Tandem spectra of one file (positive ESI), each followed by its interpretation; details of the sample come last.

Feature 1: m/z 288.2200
- 100.075:0.009 "C5H10NO+"
- 106.086:0.028 "C4H12NO2+"
- 127.112:0.028 "C8H15O+"
- 144.102:0.015 "C7H14NO2+"
- 227.202:0.010 "C14H27O2+"
- 229.144:0.206 "C12H21O4+"
- 270.244:0.015
- 288.218:1.000 "precursor"
Best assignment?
Tentative composition C15H30NO4+. RT 2.9 min.

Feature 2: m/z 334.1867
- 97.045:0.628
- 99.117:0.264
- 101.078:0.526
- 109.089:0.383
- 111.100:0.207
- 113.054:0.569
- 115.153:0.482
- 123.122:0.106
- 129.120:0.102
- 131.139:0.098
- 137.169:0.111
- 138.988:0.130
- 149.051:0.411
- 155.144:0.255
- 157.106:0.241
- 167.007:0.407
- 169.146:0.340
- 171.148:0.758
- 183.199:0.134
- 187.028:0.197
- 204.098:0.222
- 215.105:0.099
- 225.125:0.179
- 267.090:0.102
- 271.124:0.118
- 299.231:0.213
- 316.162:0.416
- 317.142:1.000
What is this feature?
The ion is C15H28NO7+. A better scan would help confirm this. Some main peaks are unassigned, so the spectrum may be mixed. RT 3.0 min.

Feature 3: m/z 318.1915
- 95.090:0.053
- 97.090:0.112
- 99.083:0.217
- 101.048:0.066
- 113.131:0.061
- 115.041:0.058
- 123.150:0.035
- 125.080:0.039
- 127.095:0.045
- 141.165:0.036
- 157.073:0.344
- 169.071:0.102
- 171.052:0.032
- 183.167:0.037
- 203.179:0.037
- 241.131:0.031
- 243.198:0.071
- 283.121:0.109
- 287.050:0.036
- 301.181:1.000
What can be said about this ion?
The ion is C15H28NO6+. A better scan would help confirm this. Some main peaks are unassigned, so the spectrum may be mixed. RT 3.0 min.

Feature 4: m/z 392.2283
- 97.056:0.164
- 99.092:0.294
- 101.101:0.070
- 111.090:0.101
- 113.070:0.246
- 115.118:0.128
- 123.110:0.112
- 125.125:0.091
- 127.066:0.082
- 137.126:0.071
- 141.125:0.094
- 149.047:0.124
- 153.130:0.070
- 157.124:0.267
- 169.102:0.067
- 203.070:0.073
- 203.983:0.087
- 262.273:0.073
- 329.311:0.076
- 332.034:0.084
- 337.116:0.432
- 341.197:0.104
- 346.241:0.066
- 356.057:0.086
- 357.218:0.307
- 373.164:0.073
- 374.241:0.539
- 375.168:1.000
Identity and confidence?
Fragments with one fitting formula: 169.102 C13H13+, 99.092 C5H11N2+. RT 3.1 min.

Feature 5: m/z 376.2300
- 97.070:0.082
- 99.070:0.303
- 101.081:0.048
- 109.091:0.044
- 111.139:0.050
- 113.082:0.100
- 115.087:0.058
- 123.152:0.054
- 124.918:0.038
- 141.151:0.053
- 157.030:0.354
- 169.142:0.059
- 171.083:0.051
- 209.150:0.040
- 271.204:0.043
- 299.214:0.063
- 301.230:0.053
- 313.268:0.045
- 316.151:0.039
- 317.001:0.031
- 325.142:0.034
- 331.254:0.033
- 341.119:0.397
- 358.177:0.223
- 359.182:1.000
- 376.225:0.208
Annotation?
Fragments with one fitting formula: 115.087 C5H11N2O+, 113.082 C4H9N4+. RT 3.1 min.

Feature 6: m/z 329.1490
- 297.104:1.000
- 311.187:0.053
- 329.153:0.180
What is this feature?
The ion is C18H21N2O4+. A better scan would help confirm this. Some main peaks are unassigned, so the spectrum may be mixed. RT 3.3 min.

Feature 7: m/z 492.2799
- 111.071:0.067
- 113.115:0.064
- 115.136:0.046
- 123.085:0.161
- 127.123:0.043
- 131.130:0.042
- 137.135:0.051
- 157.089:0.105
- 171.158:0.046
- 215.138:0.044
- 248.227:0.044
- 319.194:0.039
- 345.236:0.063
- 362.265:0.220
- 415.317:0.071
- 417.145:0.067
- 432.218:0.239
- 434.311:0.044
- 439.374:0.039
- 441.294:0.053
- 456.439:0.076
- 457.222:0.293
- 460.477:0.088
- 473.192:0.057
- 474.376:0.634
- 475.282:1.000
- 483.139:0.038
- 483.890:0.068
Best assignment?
The ion is C23H42NO10+. A better scan would help confirm this. RT 3.3 min.

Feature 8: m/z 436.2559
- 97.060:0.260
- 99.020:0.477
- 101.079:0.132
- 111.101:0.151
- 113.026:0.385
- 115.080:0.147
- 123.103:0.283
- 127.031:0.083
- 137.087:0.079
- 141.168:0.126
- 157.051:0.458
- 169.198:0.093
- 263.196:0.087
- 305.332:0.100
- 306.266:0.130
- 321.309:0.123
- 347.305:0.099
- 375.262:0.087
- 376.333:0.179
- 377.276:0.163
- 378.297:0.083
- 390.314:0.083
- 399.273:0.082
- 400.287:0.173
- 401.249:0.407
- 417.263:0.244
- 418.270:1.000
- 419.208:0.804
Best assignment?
Unassigned. RT 3.3 min.

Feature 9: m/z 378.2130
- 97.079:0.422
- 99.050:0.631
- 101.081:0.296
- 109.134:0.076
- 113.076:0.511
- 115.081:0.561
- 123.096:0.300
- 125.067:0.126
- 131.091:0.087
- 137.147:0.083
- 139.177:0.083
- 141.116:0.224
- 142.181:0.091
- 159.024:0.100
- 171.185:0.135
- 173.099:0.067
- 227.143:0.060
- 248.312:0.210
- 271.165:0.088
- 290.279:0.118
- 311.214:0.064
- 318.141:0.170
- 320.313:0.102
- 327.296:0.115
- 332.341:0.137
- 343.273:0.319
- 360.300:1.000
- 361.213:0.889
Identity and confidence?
Tentative composition C17H32NO8+. A better scan would help confirm this. RT 3.4 min.

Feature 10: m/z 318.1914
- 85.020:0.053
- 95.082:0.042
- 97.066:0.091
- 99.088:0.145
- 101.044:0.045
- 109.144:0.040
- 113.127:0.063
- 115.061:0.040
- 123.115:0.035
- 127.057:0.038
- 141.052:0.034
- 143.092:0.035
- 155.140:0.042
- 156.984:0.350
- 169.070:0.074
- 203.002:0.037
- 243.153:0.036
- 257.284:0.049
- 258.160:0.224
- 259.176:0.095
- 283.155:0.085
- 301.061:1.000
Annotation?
The ion is C15H28NO6+. A better scan would help confirm this. RT 3.4 min.

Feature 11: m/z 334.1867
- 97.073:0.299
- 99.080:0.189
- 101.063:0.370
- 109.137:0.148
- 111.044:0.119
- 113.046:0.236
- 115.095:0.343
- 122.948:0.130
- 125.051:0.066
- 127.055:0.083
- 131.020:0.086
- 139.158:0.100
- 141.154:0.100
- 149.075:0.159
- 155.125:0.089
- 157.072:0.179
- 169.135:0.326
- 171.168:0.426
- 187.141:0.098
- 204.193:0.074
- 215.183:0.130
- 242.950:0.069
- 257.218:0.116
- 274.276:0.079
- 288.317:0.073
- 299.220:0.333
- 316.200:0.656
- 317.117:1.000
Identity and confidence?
Tentative composition C15H28NO7+. A better scan would help confirm this. RT 3.4 min.

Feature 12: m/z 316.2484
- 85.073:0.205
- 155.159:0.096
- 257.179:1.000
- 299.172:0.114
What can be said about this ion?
The ion is C17H34NO4+. A better scan would help confirm this. RT 3.5 min.

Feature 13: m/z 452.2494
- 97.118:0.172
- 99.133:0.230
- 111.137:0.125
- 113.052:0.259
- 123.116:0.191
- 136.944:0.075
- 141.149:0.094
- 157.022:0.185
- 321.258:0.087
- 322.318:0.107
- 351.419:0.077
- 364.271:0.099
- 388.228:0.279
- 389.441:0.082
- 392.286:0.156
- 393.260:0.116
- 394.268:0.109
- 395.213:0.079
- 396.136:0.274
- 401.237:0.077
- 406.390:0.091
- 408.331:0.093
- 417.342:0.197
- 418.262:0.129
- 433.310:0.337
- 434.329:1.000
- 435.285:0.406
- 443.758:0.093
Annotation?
Losses from the precursor: H2S to 418.262. Fragments with one fitting formula: 123.116 C9H15+. RT 3.5 min.

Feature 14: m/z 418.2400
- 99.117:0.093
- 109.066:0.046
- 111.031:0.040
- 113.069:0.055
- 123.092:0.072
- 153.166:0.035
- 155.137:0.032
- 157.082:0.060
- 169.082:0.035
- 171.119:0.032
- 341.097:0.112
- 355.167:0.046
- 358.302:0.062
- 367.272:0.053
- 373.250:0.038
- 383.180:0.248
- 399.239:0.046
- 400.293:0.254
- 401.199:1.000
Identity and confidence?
Fragments with one fitting formula: 123.092 C7H11N2+, 99.117 C7H15+. RT 3.6 min.

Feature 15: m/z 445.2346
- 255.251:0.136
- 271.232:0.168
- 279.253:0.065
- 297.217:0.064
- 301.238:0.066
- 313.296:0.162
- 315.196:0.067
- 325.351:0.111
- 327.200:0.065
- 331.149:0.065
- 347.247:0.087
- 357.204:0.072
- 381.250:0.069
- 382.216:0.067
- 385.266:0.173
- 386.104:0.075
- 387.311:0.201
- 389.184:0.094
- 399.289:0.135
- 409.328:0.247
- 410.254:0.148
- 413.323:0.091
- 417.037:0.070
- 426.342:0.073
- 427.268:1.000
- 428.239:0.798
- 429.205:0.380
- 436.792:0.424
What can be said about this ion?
Tentative composition C24H33N2O6+. A better scan would help confirm this. RT 3.6 min.

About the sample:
Mass spectrometer: LTQ Velos ETD
Method: LC-MS/MS lipidomics, positive mode
Run type: pooled QC
Project: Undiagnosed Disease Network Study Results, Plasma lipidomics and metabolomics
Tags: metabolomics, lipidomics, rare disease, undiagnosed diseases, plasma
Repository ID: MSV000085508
